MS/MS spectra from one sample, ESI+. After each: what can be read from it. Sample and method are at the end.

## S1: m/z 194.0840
70.065 : 21
71.074 : 72
72.081 : 951 C4H10N+
123.011 : 359 C3H7O3S+ loss of C4H9N
141.021 : 41
147.080 : 52
164.038 : 76 C5H10NO3S+ loss of C2H6
194.084 : 999 C7H16NO3S+ precursor
Assignment: Tentative composition C7H16NO3S+. Retention 21.9 min. Energy setting: 35.

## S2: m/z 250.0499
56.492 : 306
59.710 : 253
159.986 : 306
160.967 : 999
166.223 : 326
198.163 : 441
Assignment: The ion is C7H17KNO4S+. Another ion of the same compound would help confirm this. Much of the strong signal is not assigned to this ion. Retention 21.9 min. Energy setting: 35.

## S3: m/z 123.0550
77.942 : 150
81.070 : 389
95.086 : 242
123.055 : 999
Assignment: The ion is C6H7N2O+. A better scan would help confirm this. The spectrum may be mixed. Retention 22.0 min. Energy setting: 35.

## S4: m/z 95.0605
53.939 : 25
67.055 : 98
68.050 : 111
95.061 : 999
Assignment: Tentative composition C5H7N2+. Retention 22.0 min. Energy setting: 35.

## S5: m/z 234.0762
112.073 : 230 C4H11NNaO+
144.993 : 999 C3H6NaO3S+ loss of C4H11NO
186.019 : 164
234.076 : 297 C7H17NNaO4S+ precursor
Assignment: [M+Na]+ of C7H17NO4S; best candidate, uncertain: C[N+](C)(CCO)CCCS(=O)(=O)[O-]. Retention 22.1 min. Energy setting: 35.
Candidates for C7H17NO4S [M+Na]+, with the chance of each: C[N+](C)(CCO)CCCS(=O)(=O)[O-] 53%; not listed 47%

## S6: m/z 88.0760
70.066 : 230 C4H8N+ loss of H2O
76.024 : 15
88.076 : 999 C4H10NO+ precursor
Assignment: Ion C4H10NO+, likely [M+H]+ of C4H9NO; structure open. Retention 22.1 min. Energy setting: 35.
Candidates for C4H9NO [M+H]+, with the chance of each: Isobutyramide, CC(C)C(N)=O 7%; 2-(1-Aziridinyl)ethanol, OCCN1CC1 3%; not listed 90%

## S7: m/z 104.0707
54.915 : 101
58.066 : 999 C3H8N+ loss of CH2O2
71.906 : 99
86.060 : 400 C4H8NO+ loss of H2O
98.068 : 109
104.071 : 587 C4H10NO2+ precursor
Assignment: Ion C4H10NO2+, likely [M+H]+ of C4H9NO2; structure open. Retention 22.2 min. Energy setting: 35.

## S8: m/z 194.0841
59.050 : 20
71.073 : 94
72.081 : 939 C4H10N+
123.011 : 343 C3H7O3S+ loss of C4H9N
141.021 : 45
147.080 : 56
164.037 : 81 C5H10NO3S+ loss of C2H6
194.084 : 999 C7H16NO3S+ precursor
Assignment: Tentative composition C7H16NO3S+. Retention 22.2 min. Energy setting: 35.

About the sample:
Species: Mus musculus
MS platform: Thermo Q Exactive Orbitrap
Preparation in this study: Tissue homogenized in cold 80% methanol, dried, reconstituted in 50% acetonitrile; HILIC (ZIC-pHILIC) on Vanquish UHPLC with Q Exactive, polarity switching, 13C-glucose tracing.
This injection: material: placenta; genotype: Akita (diabetic dam); method: HILIC, polarity switching, 13C-glucose tracing; chromatography: HILIC; SeQuant ZIC-HILIC (150 x 2.1mm,5um)
Dataset: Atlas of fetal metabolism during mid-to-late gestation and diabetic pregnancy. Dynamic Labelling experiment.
